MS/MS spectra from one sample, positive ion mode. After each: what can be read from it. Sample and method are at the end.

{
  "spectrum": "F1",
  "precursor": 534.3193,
  "peakList": [[104.107, 100, "C5H14NO+"], [184.073, 100, "C5H15NO4P+"], [86.097, 60, "C5H12N+"], [516.308, 37, "C26H47NO7P+"], [125.000, 27, "C2H6O4P+"], [60.082, 18, "C3H10N+"], [498.298, 8, "C26H45NO6P+"], [71.074, 7], [98.985, 4, "H4O4P+"], [177.055, 3]]
}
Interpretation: Likely the lipid PC 18:2 (C26H48NO8P, [M+H]+). Estimated probability 0.76. CE 27.5.

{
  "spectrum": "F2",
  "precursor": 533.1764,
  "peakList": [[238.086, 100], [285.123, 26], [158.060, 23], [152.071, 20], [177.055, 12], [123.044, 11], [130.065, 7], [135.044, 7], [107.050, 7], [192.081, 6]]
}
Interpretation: Ranked ion formulas (unconfirmed): C25H29N2O11+ 0.50. Under C25H29N2O11+: main product ions: 285.123 C16H17N2O3+, 238.086 C15H12NO2+, 192.081 C14H10N+, 177.055 C10H9O3+, 158.060 C10H8NO+, 152.071 C8H10NO2+, 135.044 C8H7O2+, 130.065 C9H8N+, 123.044 C7H7O2+, 107.050 C7H7O+. CE 27.5.

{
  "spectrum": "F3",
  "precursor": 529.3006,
  "peakList": [[195.003, 100], [81.070, 51, "C6H9+"], [67.055, 47, "C5H7+"], [95.086, 39, "C7H11+"], [261.222, 37, "C18H29O+"], [353.267, 34], [79.055, 31, "C6H7+"], [93.070, 26, "C7H9+"], [335.256, 23], [135.117, 17, "C10H15+"]]
}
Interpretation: C27H45O10+; most likely C27H44O10 as [M+H]+. No structure assigned. Likely class: Fatty Acyls. Estimated probability 0.80. CE 27.5.
Chance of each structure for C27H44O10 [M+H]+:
- CCC=CCC=CCC=CCCCCCCCC(=O)OCC(O)COC1OC(C(=O)O)C(O)C(O)C1O (in silico) (0.13)
- not listed (0.87)

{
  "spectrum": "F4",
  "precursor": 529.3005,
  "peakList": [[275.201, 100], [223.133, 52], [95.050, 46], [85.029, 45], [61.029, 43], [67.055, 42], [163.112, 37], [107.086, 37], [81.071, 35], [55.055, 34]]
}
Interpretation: Small ions: 163.112 C11H15O+, 107.086 C8H11+, 95.050 C6H7O+. CE 27.5.

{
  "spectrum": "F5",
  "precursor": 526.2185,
  "peakList": [[325.118, 100, "C18H17N2O4+"], [494.192, 64, "C26H28N3O7+"], [190.050, 62, "C10H8NO3+"], [124.076, 47, "C7H10NO+"], [204.066, 38, "C11H10NO3+"], [172.039, 38, "C10H6NO2+"], [168.066, 22, "C8H10NO3+"], [146.060, 20, "C9H8NO+"], [166.086, 20, "C9H12NO2+"], [108.045, 20, "C6H6NO+"]]
}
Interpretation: C27H32N3O8+; most likely C27H31N3O8 as [M+H]+. No structure assigned. Estimated probability 0.79. CE 27.5.

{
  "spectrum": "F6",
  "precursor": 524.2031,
  "peakList": [[166.086, 100, "C9H12NO2+"], [138.091, 50, "C8H12NO+"], [110.097, 46, "C7H12N+"], [492.177, 40, "C26H26N3O7+"], [464.182, 37, "C25H26N3O6+"], [265.097, 36, "C16H13N2O2+"], [339.098, 35, "C18H15N2O5+"], [359.123, 35, "C18H19N2O6+"], [120.081, 33, "C8H10N+"], [96.081, 25, "C6H10N+"]]
}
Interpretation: C27H30N3O8+; most likely C27H29N3O8 as [M+H]+. No structure assigned. Estimated probability 0.81. CE 27.5.

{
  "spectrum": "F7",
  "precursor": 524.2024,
  "peakList": [[166.086, 100, "C9H12NO2+"], [138.091, 54, "C8H12NO+"], [110.097, 46, "C7H12N+"], [492.175, 43], [359.123, 38, "C18H19N2O6+"], [339.097, 37, "C18H15N2O5+"], [464.181, 37, "C25H26N3O6+"], [120.081, 35, "C8H10N+"], [265.097, 33, "C16H13N2O2+"], [371.124, 26, "C19H19N2O6+"]]
}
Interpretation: C27H30N3O8+; most likely C27H29N3O8 as [M+H]+. No structure assigned. Estimated probability 0.81. CE 27.5.

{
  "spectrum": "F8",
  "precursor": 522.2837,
  "peakList": [[337.273, 100, "C21H37O3+"], [184.073, 49, "C5H15NO4P+"], [81.071, 24, "C6H9+"], [67.055, 24, "C5H7+"], [185.077, 17], [95.086, 17, "C7H11+"], [86.097, 16, "C5H12N+"], [69.071, 15, "C5H9+"], [186.078, 13], [55.055, 12, "C4H7+"]]
}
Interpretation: A weak lead: LPS 18:2, C24H44NO9P, [M+H]+. Estimated probability 0.53. CE 27.5.

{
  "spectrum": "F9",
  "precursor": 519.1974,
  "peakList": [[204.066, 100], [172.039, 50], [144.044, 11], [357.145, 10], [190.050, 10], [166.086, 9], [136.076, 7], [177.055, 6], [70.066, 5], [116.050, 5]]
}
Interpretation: Losses from the precursor: C6H10O5 to 357.145. Small ions: 136.076 C8H10NO+, 116.050 C8H6N+. Ranked ion formulas (unconfirmed): C25H31N2O10+ 0.45. CE 27.5.

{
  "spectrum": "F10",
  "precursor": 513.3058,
  "peakList": [[81.071, 100, "C6H9+"], [67.055, 86, "C5H7+"], [95.086, 84, "C7H11+"], [337.274, 63, "C21H37O3+"], [85.029, 53, "C4H5O2+"], [109.102, 39, "C8H13+"], [93.070, 37, "C7H9+"], [69.071, 37, "C5H9+"], [263.237, 37, "C18H31O+"], [141.018, 33, "C6H5O4+"]]
}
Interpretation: [M+H-H2O]+ of C27H46O10; a weak lead is CCCCCCCCC=CCCCCCCCC(=O)OCC(O)COC(=O)CC(O)(CC(=O)O)C(=O)O or something close to it. Likely class: Fatty Acyls. Estimated probability 0.50. CE 27.5.

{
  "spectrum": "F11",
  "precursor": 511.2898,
  "peakList": [[219.174, 100, "C15H23O+"], [91.055, 20, "C7H7+"], [105.070, 19, "C8H9+"], [93.070, 18, "C7H9+"], [61.029, 18, "C2H5O2+"], [275.200, 17, "C18H27O2+"], [81.071, 17, "C6H9+"], [85.029, 16, "C4H5O2+"], [119.086, 16, "C9H11+"], [97.029, 14, "C5H5O2+"]]
}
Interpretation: Tentative composition C27H43O9+. Estimated probability 0.78. CE 27.5.

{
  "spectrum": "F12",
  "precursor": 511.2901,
  "peakList": [[275.200, 100, "C18H27O2+"], [105.070, 68, "C8H9+"], [81.071, 57, "C6H9+"], [91.055, 46, "C7H7+"], [133.101, 45, "C10H13+"], [67.055, 35, "C5H7+"], [119.086, 34, "C9H11+"], [85.029, 32, "C4H5O2+"], [61.029, 31, "C2H5O2+"], [349.237, 31, "C21H33O4+"]]
}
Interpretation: Tentative composition C27H43O9+. Estimated probability 0.81. CE 27.5.

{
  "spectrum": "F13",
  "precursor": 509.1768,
  "peakList": [[347.124, 100, "C17H19N2O6+"], [329.113, 44, "C17H17N2O5+"], [311.103, 27, "C17H15N2O4+"], [283.108, 14, "C16H15N2O3+"], [86.097, 11, "C5H12N+"], [120.081, 9, "C8H10N+"], [70.066, 7, "C4H8N+"], [72.082, 6, "C4H10N+"], [269.092, 6, "C15H13N2O3+"], [255.077, 5, "C14H11N2O3+"]]
}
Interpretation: C23H29N2O11+; most likely C23H28N2O11 as [M+H]+. No structure assigned. Estimated probability 0.74. CE 27.5.

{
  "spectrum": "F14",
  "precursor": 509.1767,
  "peakList": [[347.124, 100, "C17H19N2O6+"], [329.113, 44, "C17H17N2O5+"], [311.103, 28, "C17H15N2O4+"], [283.108, 12, "C16H15N2O3+"], [86.097, 10, "C5H12N+"], [120.081, 9, "C8H10N+"], [70.066, 7, "C4H8N+"], [255.076, 6, "C14H11N2O3+"], [269.092, 6, "C15H13N2O3+"], [72.081, 5, "C4H10N+"]]
}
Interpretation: C23H29N2O11+; most likely C23H28N2O11 as [M+H]+. No structure assigned. Estimated probability 0.74. CE 27.5.

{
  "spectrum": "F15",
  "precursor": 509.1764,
  "peakList": [[347.124, 100, "C17H19N2O6+"], [329.113, 44, "C17H17N2O5+"], [311.103, 24, "C17H15N2O4+"], [110.060, 12, "C6H8NO+"], [283.107, 10, "C16H15N2O3+"], [72.082, 10, "C4H10N+"], [358.113, 7, "C15H20NO9+"], [70.066, 6, "C4H8N+"], [255.076, 6, "C14H11N2O3+"], [85.029, 6, "C4H5O2+"]]
}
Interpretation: C23H29N2O11+; most likely C23H28N2O11 as [M+H]+. No structure assigned. Estimated probability 0.73. CE 27.5.

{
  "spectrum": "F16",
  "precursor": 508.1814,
  "peakList": [[85.029, 100, "C4H5O2+"], [127.039, 75, "C6H7O3+"], [81.034, 40, "C5H5O+"], [145.050, 40, "C6H9O4+"], [97.029, 38, "C5H5O2+"], [87.008, 37, "C3H3O3+"], [69.034, 37, "C4H5O+"], [109.029, 36, "C6H5O2+"], [105.019, 34, "C3H5O4+"], [159.029, 31, "C6H7O5+"]]
}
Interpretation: C24H30NO11+; most likely C24H26O11 as [M+NH4]+. No structure assigned. Estimated probability 0.77. CE 27.5.

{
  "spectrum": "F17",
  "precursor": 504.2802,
  "peakList": [[86.097, 100, "C5H12N+"], [324.217, 74, "C18H30NO4+"], [132.102, 45, "C6H14NO2+"], [147.044, 30, "C9H7O2+"], [91.055, 27, "C7H7+"], [201.053, 22], [193.122, 22, "C12H17O2+"], [105.070, 20, "C8H9+"], [133.101, 19, "C10H13+"], [175.112, 18, "C12H15O+"]]
}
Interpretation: C24H42NO10+; most likely C24H41NO10 as [M+H]+. No structure assigned. Estimated probability 0.89. CE 27.5.
Chance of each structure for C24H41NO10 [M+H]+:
- CCC(C)C(NC(=O)CC1CCC(O)C1CC=CCCOC1OC(CO)C(O)C(O)C1O)C(=O)O (0.23)
- not listed (0.77)

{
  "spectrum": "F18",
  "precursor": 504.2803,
  "peakList": [[214.180, 100, "C12H24NO2+"], [116.107, 16, "C6H14NO+"], [376.233, 14, "C18H34NO7+"], [244.154, 9, "C12H22NO4+"], [342.227, 9, "C18H32NO5+"], [196.170, 6, "C12H22NO+"], [71.086, 5, "C5H11+"], [86.061, 5, "C4H8NO+"], [85.029, 5, "C4H5O2+"], [101.060, 4]]
}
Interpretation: Tentative composition C24H42NO10+. Estimated probability 0.75. CE 27.5.

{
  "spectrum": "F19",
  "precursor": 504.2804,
  "peakList": [[244.154, 100, "C12H22NO4+"], [226.144, 33, "C12H20NO3+"], [116.107, 25, "C6H14NO+"], [342.228, 19, "C18H32NO5+"], [86.061, 16, "C4H8NO+"], [406.207, 11, "C18H32NO9+"], [147.044, 10, "C9H7O2+"], [71.086, 9, "C5H11+"], [142.086, 9, "C7H12NO2+"], [98.097, 9, "C6H12N+"]]
}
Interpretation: Tentative composition C24H42NO10+. Estimated probability 0.81. CE 27.5.

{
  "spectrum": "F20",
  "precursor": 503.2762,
  "peakList": [[331.263, 100, "C22H35O2+"], [98.985, 73, "H4O4P+"], [405.300, 51, "C25H41O4+"], [179.143, 47, "C12H19O+"], [123.081, 33, "C8H11O+"], [81.070, 23, "C6H9+"], [135.080, 21, "C9H11O+"], [503.276, 21, "C25H44O8P+ (precursor)"], [349.274, 16, "C22H37O3+"], [109.065, 15, "C7H9O+"]]
}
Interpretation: Tentative composition C25H44O8P+. Estimated probability 0.56. CE 27.5.

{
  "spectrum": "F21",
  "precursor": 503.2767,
  "peakList": [[331.263, 100, "C22H35O2+"], [98.985, 71, "H4O4P+"], [405.300, 59, "C25H41O4+"], [179.143, 40, "C12H19O+"], [123.081, 29, "C8H11O+"], [503.276, 22, "C25H44O8P+ (precursor)"], [81.071, 21, "C6H9+"], [69.071, 19, "C5H9+"], [135.081, 18, "C9H11O+"], [67.055, 15, "C5H7+"]]
}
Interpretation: Tentative composition C25H44O8P+. Estimated probability 0.56. CE 27.5.

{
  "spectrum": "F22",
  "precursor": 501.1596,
  "peakList": [[177.055, 100, "C10H9O3+"], [145.028, 43, "C9H5O2+"], [117.034, 15, "C8H5O+"], [89.039, 6, "C7H5+"], [149.060, 6, "C9H9O2+"], [85.029, 3], [69.034, 3]]
}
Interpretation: C22H29O13+; most likely C22H30O14 as [M+H-H2O]+. No structure assigned. Likely class: Cinnamic acids and derivatives. Estimated probability 0.86. CE 27.5.
Chance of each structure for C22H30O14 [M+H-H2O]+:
- Sibiricose A5, COc1cc(C=CC(=O)OC2C(O)C(CO)OC2(CO)OC2OC(CO)C(O)C(O)C2O)ccc1O (0.08)
- Arillatose B, COc1cc(C=CC(=O)OCC2OC(OC3(CO)OC(CO)C(O)C3O)C(O)C(O)C2O)ccc1O (0.06)
- not listed (0.86)

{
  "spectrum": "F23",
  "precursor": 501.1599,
  "peakList": [[177.055, 100, "C10H9O3+"], [145.028, 43, "C9H5O2+"], [117.034, 18, "C8H5O+"], [149.060, 6, "C9H9O2+"], [89.039, 5, "C7H5+"], [85.029, 4], [69.034, 3], [86.097, 2], [70.066, 2]]
}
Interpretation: C22H29O13+; most likely C22H30O14 as [M+H-H2O]+. No structure assigned. Likely class: Cinnamic acids and derivatives. Estimated probability 0.86. CE 27.5.
Chance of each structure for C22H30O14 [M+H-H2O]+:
- Sibiricose A5, COc1cc(C=CC(=O)OC2C(O)C(CO)OC2(CO)OC2OC(CO)C(O)C(O)C2O)ccc1O (0.08)
- Arillatose B, COc1cc(C=CC(=O)OCC2OC(OC3(CO)OC(CO)C(O)C3O)C(O)C(O)C2O)ccc1O (0.06)
- not listed (0.86)

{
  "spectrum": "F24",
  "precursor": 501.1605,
  "peakList": [[177.055, 100, "C10H9O3+"], [145.028, 47, "C9H5O2+"], [117.034, 18, "C8H5O+"], [149.060, 7, "C9H9O2+"], [89.039, 6, "C7H5+"], [85.029, 3], [69.034, 3]]
}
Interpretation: C22H29O13+; most likely C22H30O14 as [M+H-H2O]+. No structure assigned. Likely class: Cinnamic acids and derivatives. Estimated probability 0.86. CE 27.5.
Chance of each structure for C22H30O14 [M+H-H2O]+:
- Sibiricose A5, COc1cc(C=CC(=O)OC2C(O)C(CO)OC2(CO)OC2OC(CO)C(O)C(O)C2O)ccc1O (0.08)
- Arillatose B, COc1cc(C=CC(=O)OCC2OC(OC3(CO)OC(CO)C(O)C3O)C(O)C(O)C2O)ccc1O (0.06)
- not listed (0.86)

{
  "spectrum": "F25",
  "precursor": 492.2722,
  "peakList": [[351.253, 100, "C21H35O4+"], [67.055, 38, "C5H7+"], [81.071, 31, "C6H9+"], [95.086, 28, "C7H11+"], [57.034, 22, "C3H5O+"], [79.055, 13, "C6H7+"], [75.045, 12, "C3H7O2+"], [109.102, 11, "C8H13+"], [93.070, 10, "C7H9+"], [55.055, 7, "C4H7+"]]
}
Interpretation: Tentative composition C23H43NO8P+. Likely class: Glycerophospholipids. Estimated probability 0.79. CE 27.5.

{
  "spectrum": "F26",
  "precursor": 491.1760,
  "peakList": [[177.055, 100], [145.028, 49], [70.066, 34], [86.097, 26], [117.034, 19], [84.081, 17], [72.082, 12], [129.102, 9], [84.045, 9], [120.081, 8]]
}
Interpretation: Small ions: 129.102 C6H13N2O+, 120.081 C8H10N+, 84.081 C5H10N+, 84.045 C4H6NO+. Commonly read as 84.081 (lysine or pipecolate immonium), though other structures fit. CE 27.5.

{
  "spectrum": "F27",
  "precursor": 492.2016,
  "peakList": [[325.107, 100, "C19H17O5+"], [137.060, 77, "C8H9O2+"], [121.065, 76, "C8H9O+"], [337.107, 65, "C20H17O5+"], [201.055, 52, "C12H9O3+"], [462.191, 50, "C27H28NO6+"], [305.081, 39, "C19H13O4+"], [307.096, 25], [177.055, 25, "C10H9O3+"], [492.202, 22, "C28H30NO7+ (precursor)"]]
}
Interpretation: [M+H]+ of C28H29NO7; best candidate, uncertain: COc1cc(C2Oc3c(OC)cc(C=CC(=O)NCCc4ccc(O)cc4)cc3C2CO)ccc1O. Likely class: 2-arylbenzofuran flavonoids. Estimated probability 0.52. CE 27.5.
Chance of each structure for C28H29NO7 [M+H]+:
- COc1cc(C2Oc3c(OC)cc(C=CC(=O)NCCc4ccc(O)cc4)cc3C2CO)ccc1O (0.52)
- not listed (0.48)

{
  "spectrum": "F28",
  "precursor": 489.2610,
  "peakList": [[335.258, 100, "C21H35O3+"], [67.055, 73, "C5H7+"], [98.985, 69, "H4O4P+"], [155.010, 65, "C3H8O5P+"], [81.070, 64, "C6H9+"], [93.070, 56, "C7H9+"], [95.086, 52, "C7H11+"], [79.055, 37, "C6H7+"], [261.221, 36], [107.086, 34, "C8H11+"]]
}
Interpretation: Tentative composition C24H42O8P+. Estimated probability 0.52. CE 27.5.

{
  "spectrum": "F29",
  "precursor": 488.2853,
  "peakList": [[201.054, 100], [121.065, 98, "C8H9O+"], [86.097, 62, "C5H12N+"], [308.222, 52, "C18H30NO3+"], [323.091, 45], [93.070, 36, "C7H9+"], [132.102, 32, "C6H14NO2+"], [282.089, 29], [460.176, 25], [297.112, 20]]
}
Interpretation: Tentative composition C24H42NO9+. Estimated probability 0.53. CE 27.5.

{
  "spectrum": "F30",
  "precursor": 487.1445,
  "peakList": [[163.039, 100, "C9H7O3+"], [135.044, 15, "C8H7O2+"], [145.028, 10, "C9H5O2+"], [117.034, 8, "C8H5O+"], [89.039, 6, "C7H5+"], [86.097, 4], [70.066, 4], [85.029, 3], [69.034, 3], [84.081, 2]]
}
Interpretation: [M+H-H2O]+ of C21H28O14; a weak lead is 6-Caffeoylsucrose, O=C(C=Cc1ccc(O)c(O)c1)OCC1OC(OC2(CO)OC(CO)C(O)C2O)C(O)C(O)C1O or something close to it. Likely class: Cinnamic acids and derivatives. Estimated probability 0.51. CE 27.5.

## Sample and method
Source given for the study: Portulaca oleracea
MS platform: Q Exactive
Data set: Reference metabolome of Portulaca oleracea, several tissues, redundant spectra removed
